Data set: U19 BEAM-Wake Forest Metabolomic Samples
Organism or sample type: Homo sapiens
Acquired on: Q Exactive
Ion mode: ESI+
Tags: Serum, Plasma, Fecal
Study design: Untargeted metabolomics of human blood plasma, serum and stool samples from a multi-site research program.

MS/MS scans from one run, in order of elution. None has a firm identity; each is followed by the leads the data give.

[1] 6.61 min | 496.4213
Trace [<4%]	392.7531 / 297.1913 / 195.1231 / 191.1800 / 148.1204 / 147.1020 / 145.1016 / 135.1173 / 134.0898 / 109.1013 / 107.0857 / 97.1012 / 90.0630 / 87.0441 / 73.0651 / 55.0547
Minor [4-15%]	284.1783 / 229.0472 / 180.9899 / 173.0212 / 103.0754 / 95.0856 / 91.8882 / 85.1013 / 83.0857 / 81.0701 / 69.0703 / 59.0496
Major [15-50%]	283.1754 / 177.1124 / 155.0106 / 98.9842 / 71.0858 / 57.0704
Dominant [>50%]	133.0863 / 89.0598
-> Tentatively 3,6,9,12,15,18-Hexaoxadotriacontan-1-ol, CCCCCCCCCCCCCCOCCOCCOCCOCCOCCOCCO or a related isomer (C26H54O7, [M+NH4]+). Likely class: Organooxygen compounds.
Annotated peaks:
- 283.1754 C12H27O7+
- 103.0754 C5H11O2+
- 95.0856 C7H11+
- 85.1013 C6H13+
- 83.0857 C6H11+
- 81.0701 C6H9+
- 71.0858 C5H11+
- 69.0703 C5H9+
- 59.0496 C3H7O+
- 57.0704 C4H9+
Chance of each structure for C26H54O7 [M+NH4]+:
- 3,6,9,12,15,18-Hexaoxadotriacontan-1-ol, CCCCCCCCCCCCCCOCCOCCOCCOCCOCCOCCO, p=0.53
- CCCCCCCCCCCCCCC(O)COCCOCCOCCOCCOCCO, p=0.04
- something else, p=0.43

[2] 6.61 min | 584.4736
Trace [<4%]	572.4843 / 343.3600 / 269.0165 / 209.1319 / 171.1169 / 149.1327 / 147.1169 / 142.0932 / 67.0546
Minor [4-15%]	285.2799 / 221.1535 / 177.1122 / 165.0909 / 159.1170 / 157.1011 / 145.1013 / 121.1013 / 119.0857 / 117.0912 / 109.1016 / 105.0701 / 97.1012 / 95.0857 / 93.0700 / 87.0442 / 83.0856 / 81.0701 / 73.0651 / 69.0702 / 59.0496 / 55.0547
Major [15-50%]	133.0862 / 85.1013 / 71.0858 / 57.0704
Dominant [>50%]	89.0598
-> Tentatively CCCCCCCCCCCCCCOCCOCCOCCOCCOCCOCCOCCOCCO or a related isomer (C30H62O9, [M+NH4]+).
Annotated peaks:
- 285.2799 C18H37O2+
- 221.1535 C14H21O2+
- 177.1122 C8H17O4+
- 165.0909 C10H13O2+
- 159.1170 C12H15+
- 157.1011 C12H13+
- 145.1013 C11H13+
- 133.0862 C6H13O3+
- 119.0857 C9H11+
- 117.0912 C6H13O2+
- 109.1016 C8H13+
- 105.0701 C8H9+
- 97.1012 C7H13+
- 95.0857 C7H11+
- 93.0700 C7H9+
- 89.0598 C4H9O2+
- 87.0442 C4H7O2+
- 85.1013 C6H13+
- 83.0856 C6H11+
- 81.0701 C6H9+
- 73.0651 C4H9O+
- 71.0858 C5H11+
- 69.0702 C5H9+
- 59.0496 C3H7O+
- 57.0704 C4H9+
- 55.0547 C4H7+
Chance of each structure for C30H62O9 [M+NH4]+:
- CCCCCCCCCCCCCCOCCOCCOCCOCCOCCOCCOCCOCCO, p=0.57
- something else, p=0.43

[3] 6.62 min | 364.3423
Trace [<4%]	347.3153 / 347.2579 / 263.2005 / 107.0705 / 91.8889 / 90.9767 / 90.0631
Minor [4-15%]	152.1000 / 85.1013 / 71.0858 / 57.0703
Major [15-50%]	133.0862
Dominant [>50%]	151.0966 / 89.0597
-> Tentatively 2-[2-(2-tetradecoxyethoxy)ethoxy]ethanol, CCCCCCCCCCCCCCOCCOCCOCCO or a related isomer (C20H42O4, [M+NH4]+). Likely class: Organooxygen compounds.
Annotated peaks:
- 151.0966 C6H15O4+
- 85.1013 C6H13+
- 71.0858 C5H11+
- 57.0703 C4H9+
Chance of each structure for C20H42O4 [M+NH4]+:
- 2-[2-(2-tetradecoxyethoxy)ethoxy]ethanol, CCCCCCCCCCCCCCOCCOCCOCCO, p=0.60
- something else, p=0.40

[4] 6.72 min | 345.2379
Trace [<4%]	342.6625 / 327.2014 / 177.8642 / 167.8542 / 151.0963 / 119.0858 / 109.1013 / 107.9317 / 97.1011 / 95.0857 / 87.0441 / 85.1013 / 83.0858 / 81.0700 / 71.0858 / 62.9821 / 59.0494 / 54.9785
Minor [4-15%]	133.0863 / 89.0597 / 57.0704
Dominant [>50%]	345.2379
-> Ranked ion formulas (unconfirmed): C17H33N2O5+ (score 0.21, explains 77%). Small ions: 133.0863 C6H13O3+, 119.0858 C9H11+, 109.1013 C8H13+, 97.1011 C7H13+, 95.0857 C7H11+, 89.0597 C4H9O2+, 87.0441 C4H7O2+, 85.1013 C6H13+, 83.0858 C6H11+, 81.0700 C6H9+, 71.0858 C5H11+, 59.0494 C3H7O+, 57.0704 C4H9+.

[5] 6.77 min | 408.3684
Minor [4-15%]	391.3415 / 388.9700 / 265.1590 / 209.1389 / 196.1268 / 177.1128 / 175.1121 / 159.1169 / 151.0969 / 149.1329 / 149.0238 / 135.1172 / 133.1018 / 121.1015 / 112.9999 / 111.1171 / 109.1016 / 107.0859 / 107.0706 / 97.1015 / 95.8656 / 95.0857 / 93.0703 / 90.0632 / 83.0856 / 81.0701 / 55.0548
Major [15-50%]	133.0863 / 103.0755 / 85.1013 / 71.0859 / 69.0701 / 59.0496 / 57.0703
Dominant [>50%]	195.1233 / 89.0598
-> Tentatively 2-[2-[2-(2-tetradecoxyethoxy)ethoxy]ethoxy]ethanol, CCCCCCCCCCCCCCOCCOCCOCCOCCO or a related isomer (C22H46O5, [M+NH4]+). Likely class: Organooxygen compounds.
Annotated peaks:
- 391.3415 C22H47O5+ (loss of NH3)
- 209.1389 C9H21O5+ (loss of C13H29N)
- 195.1233 C8H19O5+
- 159.1169 C12H15+
- 151.0969 C6H15O4+
- 149.1329 C11H17+
- 135.1172 C10H15+
- 133.1018 C10H13+
- 111.1171 C8H15+
- 109.1016 C8H13+
- 107.0859 C8H11+
- 107.0706 C4H11O3+
- 103.0755 C5H11O2+
- 97.1015 C7H13+
- 95.0857 C7H11+
- 93.0703 C7H9+
- 85.1013 C6H13+
- 83.0856 C6H11+
- 81.0701 C6H9+
- 71.0859 C5H11+
- 69.0701 C5H9+
- 59.0496 C3H7O+
- 57.0703 C4H9+
- 55.0548 C4H7+
Chance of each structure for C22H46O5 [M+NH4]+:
- 2-[2-[2-(2-tetradecoxyethoxy)ethoxy]ethoxy]ethanol, CCCCCCCCCCCCCCOCCOCCOCCOCCO, p=0.64
- something else, p=0.36

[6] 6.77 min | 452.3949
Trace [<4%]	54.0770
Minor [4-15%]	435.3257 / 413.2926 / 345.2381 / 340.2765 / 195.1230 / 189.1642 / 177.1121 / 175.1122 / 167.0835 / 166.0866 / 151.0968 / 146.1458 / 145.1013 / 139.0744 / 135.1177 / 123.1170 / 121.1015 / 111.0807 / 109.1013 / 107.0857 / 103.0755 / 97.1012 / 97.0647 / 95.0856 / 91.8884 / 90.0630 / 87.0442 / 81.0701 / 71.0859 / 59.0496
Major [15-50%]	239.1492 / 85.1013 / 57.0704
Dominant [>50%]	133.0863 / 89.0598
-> C24H54NO6+; most likely C24H50O6 as [M+NH4]+. No structure assigned. Likely class: Organooxygen compounds. This scan alone may not settle the call.
Annotated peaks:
- 239.1492 C10H23O6+
- 195.1230 C8H19O5+
- 189.1642 C14H21+
- 175.1122 C12H15O+
- 151.0968 C6H15O4+
- 145.1013 C11H13+
- 135.1177 C10H15+
- 123.1170 C9H15+
- 111.0807 C7H11O+
- 109.1013 C8H13+
- 107.0857 C8H11+
- 103.0755 C5H11O2+
- 97.1012 C7H13+
- 97.0647 C6H9O+
- 95.0856 C7H11+
- 87.0442 C4H7O2+
- 85.1013 C6H13+
- 81.0701 C6H9+
- 71.0859 C5H11+
- 59.0496 C3H7O+
- 57.0704 C4H9+
Chance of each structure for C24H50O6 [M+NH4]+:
- CCCCCCCCCCCCCCOCCOCCOCCOCCOCCO, p=0.49
- something else, p=0.51

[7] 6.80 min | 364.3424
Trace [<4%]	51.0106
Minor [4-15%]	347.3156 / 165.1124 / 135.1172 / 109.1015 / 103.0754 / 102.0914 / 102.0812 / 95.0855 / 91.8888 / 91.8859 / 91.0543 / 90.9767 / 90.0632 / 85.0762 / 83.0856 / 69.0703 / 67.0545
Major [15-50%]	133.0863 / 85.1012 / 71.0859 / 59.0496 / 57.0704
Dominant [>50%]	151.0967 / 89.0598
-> Tentatively 2-[2-(2-tetradecoxyethoxy)ethoxy]ethanol, CCCCCCCCCCCCCCOCCOCCOCCO or a related isomer (C20H42O4, [M+NH4]+). Likely class: Organooxygen compounds.
Annotated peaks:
- 347.3156 C20H43O4+ (loss of NH3)
- 165.1124 C7H17O4+ (loss of C13H29N)
- 151.0967 C6H15O4+
- 135.1172 C10H15+
- 109.1015 C8H13+
- 103.0754 C5H11O2+
- 95.0855 C7H11+
- 91.0543 C7H7+
- 85.1012 C6H13+
- 83.0856 C6H11+
- 71.0859 C5H11+
- 69.0703 C5H9+
- 67.0545 C5H7+
- 59.0496 C3H7O+
- 57.0704 C4H9+
Chance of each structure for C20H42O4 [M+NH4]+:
- 2-[2-(2-tetradecoxyethoxy)ethoxy]ethanol, CCCCCCCCCCCCCCOCCOCCOCCO, p=0.67
- something else, p=0.33

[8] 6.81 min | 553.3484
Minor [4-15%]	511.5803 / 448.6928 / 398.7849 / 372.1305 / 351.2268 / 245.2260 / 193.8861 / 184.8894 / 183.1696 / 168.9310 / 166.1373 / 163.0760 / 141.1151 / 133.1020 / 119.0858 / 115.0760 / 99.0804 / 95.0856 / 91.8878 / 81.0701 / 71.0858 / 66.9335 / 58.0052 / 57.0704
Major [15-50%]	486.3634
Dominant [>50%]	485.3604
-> Best ion formula, uncertain: C29H49N2O8+.
Annotated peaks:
- 245.2260 C18H29+
- 163.0760 C10H11O2+
- 133.1020 C10H13+
- 119.0858 C9H11+
- 115.0760 C6H11O2+
- 99.0804 C6H11O+
- 95.0856 C7H11+
- 81.0701 C6H9+
- 71.0858 C5H11+
- 57.0704 C4H9+

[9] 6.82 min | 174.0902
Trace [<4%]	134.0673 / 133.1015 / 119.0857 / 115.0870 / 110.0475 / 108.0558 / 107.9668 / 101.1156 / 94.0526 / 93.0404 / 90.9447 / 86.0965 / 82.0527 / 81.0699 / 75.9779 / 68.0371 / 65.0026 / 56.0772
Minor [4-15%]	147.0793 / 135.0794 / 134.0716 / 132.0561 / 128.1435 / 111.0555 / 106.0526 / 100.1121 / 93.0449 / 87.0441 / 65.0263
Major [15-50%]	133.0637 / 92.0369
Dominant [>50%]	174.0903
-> Neutral losses: HCN to 147.0793. Small ions: 134.0716 C7H8N3+, 132.0561 C7H6N3+, 119.0857 C9H11+, 108.0558 C5H6N3+, 100.1121 C6H14N+, 86.0965 C5H12N+.

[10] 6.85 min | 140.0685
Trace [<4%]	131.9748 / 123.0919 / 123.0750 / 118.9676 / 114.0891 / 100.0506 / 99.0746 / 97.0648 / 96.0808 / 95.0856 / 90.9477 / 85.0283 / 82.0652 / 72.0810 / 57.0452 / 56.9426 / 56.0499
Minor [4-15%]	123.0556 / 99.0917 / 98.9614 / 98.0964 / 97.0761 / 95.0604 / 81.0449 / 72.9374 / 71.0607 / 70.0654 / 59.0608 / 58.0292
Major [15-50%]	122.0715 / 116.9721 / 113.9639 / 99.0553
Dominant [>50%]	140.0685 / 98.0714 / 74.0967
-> Small ions: 99.0553 C4H7N2O+, 98.0714 C4H8N3+, 95.0604 C5H7N2+, 81.0449 C4H5N2+, 71.0607 C3H7N2+, 70.0654 C4H8N+, 58.0292 C2H4NO+.

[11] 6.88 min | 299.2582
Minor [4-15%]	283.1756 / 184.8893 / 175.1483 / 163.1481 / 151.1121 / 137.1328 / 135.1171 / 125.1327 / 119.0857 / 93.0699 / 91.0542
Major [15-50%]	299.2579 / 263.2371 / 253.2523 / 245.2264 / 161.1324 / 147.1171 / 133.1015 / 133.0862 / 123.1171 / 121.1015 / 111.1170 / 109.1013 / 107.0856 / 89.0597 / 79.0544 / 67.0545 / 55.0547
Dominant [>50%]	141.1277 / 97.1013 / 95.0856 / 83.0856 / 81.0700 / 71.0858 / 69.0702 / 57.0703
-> C18H35O3+; most likely C18H34O3 as [M+H]+. No structure assigned. Likely class: Fatty Acyls.
Annotated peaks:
- 299.2579 precursor
- 263.2371 C18H31O+ (loss of 2 H2O)
- 253.2523 C17H33O+ (loss of CH2O2)
- 245.2264 C18H29+ (loss of 3 H2O)
- 163.1481 C12H19+ (loss of C6H16O3)
- 161.1324 C12H17+ (loss of C6H18O3)
- 151.1121 C10H15O+ (loss of C8H20O2)
- 147.1171 C11H15+ (loss of C7H20O3)
- 141.1277 C9H17O+ (loss of C9H18O2)
- 137.1328 C10H17+ (loss of C8H18O3)
- 135.1171 C10H15+ (loss of C8H20O3)
- 133.1015 C10H13+ (loss of C8H22O3)
- 125.1327 C9H17+ (loss of C9H18O3)
- 123.1171 C9H15+ (loss of C9H20O3)
- 119.0857 C9H11+ (loss of C9H24O3)
- 111.1170 C8H15+ (loss of C10H20O3)
- 109.1013 C8H13+ (loss of C10H22O3)
- 107.0856 C8H11+ (loss of C10H24O3)
- 97.1013 C7H13+
- 95.0856 C7H11+
- 93.0699 C7H9+
- 91.0542 C7H7+
- 83.0856 C6H11+
- 81.0700 C6H9+
- 79.0544 C6H7+
- 71.0858 C5H11+
- 69.0702 C5H9+
- 67.0545 C5H7+
- 57.0703 C4H9+
- 55.0547 C4H7+
Chance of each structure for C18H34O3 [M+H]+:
- 9-Oxooctadecanoic acid, CCCCCCCCCC(=O)CCCCCCCC(=O)O, p=0.30
- 10-Oxooctadecanoic acid, CCCCCCCCC(=O)CCCCCCCCC(=O)O, p=0.05
- FA 18:1+1O, CCCCCCCCC1OC1CCCCCCCC(=O)O, p=0.04
- something else, p=0.61

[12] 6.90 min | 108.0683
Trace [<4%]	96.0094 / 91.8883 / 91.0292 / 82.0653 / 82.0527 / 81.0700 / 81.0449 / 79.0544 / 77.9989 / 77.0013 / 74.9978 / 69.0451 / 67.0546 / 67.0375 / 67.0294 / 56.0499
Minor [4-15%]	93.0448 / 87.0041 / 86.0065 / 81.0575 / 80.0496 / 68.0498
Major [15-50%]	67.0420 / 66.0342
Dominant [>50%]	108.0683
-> Neutral losses: HCN to 81.0575. Small ions: 93.0448 C5H5N2+, 81.0449 C4H5N2+, 80.0496 C5H6N+, 69.0451 C3H5N2+, 68.0498 C4H6N+, 67.0546 C5H7+, 67.0294 C3H3N2+, 66.0342 C4H4N+.

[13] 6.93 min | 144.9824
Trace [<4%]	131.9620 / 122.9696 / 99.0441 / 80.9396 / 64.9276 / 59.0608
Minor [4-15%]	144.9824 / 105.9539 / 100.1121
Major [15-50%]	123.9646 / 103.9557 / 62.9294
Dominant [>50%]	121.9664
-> Likely inorganic or metal-containing ion.

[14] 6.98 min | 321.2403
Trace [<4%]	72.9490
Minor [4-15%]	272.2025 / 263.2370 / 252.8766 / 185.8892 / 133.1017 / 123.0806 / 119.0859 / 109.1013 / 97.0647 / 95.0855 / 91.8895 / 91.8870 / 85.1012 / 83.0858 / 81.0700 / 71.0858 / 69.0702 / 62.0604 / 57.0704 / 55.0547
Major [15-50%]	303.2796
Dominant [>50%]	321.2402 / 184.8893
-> Ion formula C18H34NaO3+; adduct and structure open. Another ion of the same compound would help confirm this.

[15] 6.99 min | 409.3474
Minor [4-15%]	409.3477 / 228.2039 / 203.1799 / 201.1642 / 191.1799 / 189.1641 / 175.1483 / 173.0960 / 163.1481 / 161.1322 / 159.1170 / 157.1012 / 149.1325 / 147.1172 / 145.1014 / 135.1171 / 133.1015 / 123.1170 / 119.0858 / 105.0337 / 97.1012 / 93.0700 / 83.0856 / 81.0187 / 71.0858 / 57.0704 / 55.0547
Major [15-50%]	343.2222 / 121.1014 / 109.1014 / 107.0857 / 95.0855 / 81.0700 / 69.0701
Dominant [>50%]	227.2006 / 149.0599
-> Ion formula C29H45O+; adduct and structure open. This scan alone may not settle the call.
Annotated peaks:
- 409.3477 precursor
- 203.1799 C15H23+
- 201.1642 C15H21+
- 191.1799 C14H23+
- 189.1641 C14H21+
- 175.1483 C13H19+
- 173.0960 C12H13O+
- 163.1481 C12H19+
- 161.1322 C12H17+
- 159.1170 C12H15+
- 157.1012 C12H13+
- 149.1325 C11H17+
- 147.1172 C11H15+
- 145.1014 C11H13+
- 135.1171 C10H15+
- 133.1015 C10H13+
- 123.1170 C9H15+
- 119.0858 C9H11+
- 109.1014 C8H13+
- 107.0857 C8H11+
- 105.0337 C7H5O+
- 97.1012 C7H13+
- 95.0855 C7H11+
- 93.0700 C7H9+
- 83.0856 C6H11+
- 81.0700 C6H9+
- 71.0858 C5H11+
- 69.0701 C5H9+
- 57.0704 C4H9+
- 55.0547 C4H7+

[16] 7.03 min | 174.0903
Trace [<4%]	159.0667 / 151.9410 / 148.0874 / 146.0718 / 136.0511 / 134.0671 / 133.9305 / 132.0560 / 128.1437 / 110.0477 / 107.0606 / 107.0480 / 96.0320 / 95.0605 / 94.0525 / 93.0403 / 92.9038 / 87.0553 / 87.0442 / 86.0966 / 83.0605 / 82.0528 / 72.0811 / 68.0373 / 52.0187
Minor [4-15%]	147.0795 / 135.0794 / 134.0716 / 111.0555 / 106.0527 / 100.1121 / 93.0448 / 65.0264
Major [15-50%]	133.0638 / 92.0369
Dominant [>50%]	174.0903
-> Neutral losses: HCN to 147.0795. Small ions: 134.0716 C7H8N3+, 132.0560 C7H6N3+, 100.1121 C6H14N+.
